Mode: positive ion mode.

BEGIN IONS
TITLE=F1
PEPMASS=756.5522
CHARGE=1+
184.0740 100 C5H15NO4P+
END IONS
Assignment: Likely formula C42H78NO8P ([M+H]+, ion C42H79NO8P+). Likely class: Glycerophospholipids. (p = 0.93). RT 8.0 min. CE 27.5.

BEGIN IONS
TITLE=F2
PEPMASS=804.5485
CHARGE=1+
146.9823 100 C2H5NaO4P+
621.4880 55
86.0967 35 C5H12N+
184.0740 24
599.5061 16
745.4781 8 C41H71NaO8P+ (loss of C3H9N)
81.0701 5 C6H9+
465.2376 5 C23H39NaO6P+
95.0857 4 C7H11+
END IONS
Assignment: Tentatively the lipid PC 36:4 (C44H80NO8P, [M+Na]+). (p = 0.59). RT 8.0 min. CE 27.5.

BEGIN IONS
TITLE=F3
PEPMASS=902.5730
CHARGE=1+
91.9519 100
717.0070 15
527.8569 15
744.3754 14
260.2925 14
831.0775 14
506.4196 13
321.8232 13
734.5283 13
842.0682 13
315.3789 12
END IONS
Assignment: The ion is C47H85NO13P+. This ion alone may not settle the call. Much of the strong signal is not assigned to this ion. RT 8.0 min. CE 27.5.

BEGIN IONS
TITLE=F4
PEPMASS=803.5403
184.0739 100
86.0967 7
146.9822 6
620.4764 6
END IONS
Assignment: The ion is C44H78NNaO8P+. Likely class: Glycerophospholipids. The selected precursor is its M+1 isotope peak. (p = 0.93) The spectrum may be mixed. RT 8.0 min. CE 27.5.

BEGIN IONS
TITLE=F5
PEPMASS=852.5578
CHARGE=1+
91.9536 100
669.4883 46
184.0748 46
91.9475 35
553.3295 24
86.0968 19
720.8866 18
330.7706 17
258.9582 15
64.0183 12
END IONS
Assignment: By mass alone: 86.0968 C5H12N+, 64.0183 C4H2N+. RT 8.0 min. CE 27.5.

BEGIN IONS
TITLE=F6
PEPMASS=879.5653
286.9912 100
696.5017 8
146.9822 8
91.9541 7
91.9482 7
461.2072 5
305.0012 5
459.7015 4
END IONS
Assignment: Tentatively the lipid PC 42:9 (C50H82NO8P, [M+Na]+). The selected precursor is its M+1 isotope peak. (p = 0.63) The spectrum may be mixed. RT 8.0 min. CE 27.5.

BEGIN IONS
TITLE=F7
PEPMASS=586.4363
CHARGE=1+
474.3147 100 C28H45NO3P+
530.3769 27 C32H53NO3P+ (loss of C4H8)
418.2524 20 C24H37NO3P+
91.9523 9
END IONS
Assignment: Likely formula C36H60NO3P ([M+H]+, ion C36H61NO3P+). Likely class: Benzene and substituted derivatives. A better scan would help confirm this. (p = 0.77). RT 8.0 min. CE 27.5.
Ranked candidates for C36H60NO3P [M+H]+: CCCCN(CCCC)P(=O)(Oc1ccc(C(C)(C)C)cc1C(C)(C)C)Oc1ccc(C(C)(C)C)cc1C(C)(C)C (in silico) 0.09; CC(C)(C)c1cc(C(C)(C)C)c(OP(N)(=O)Oc2c(C(C)(C)C)cc(C(C)(C)C)cc2C(C)(C)C)c(C(C)(C)C)c1 (in silico) 0.03; other 0.88

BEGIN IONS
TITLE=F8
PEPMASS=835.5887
184.0738 100 C5H15NO4P+
185.0777 26
186.0783 15
91.9506 12
313.2767 5
575.5018 5
86.0966 5 C5H12N+
END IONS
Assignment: Tentative composition C47H84N2O8P+. The spectrum may be mixed. RT 8.1 min. CE 27.5.

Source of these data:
Organism or sample type: Mus musculus
MS platform: Thermo Q Exactive Orbitrap
Treatment: vehicle
Material: blood plasma
Medium: control diet
Sample metadata: diet: ctrl
Dataset: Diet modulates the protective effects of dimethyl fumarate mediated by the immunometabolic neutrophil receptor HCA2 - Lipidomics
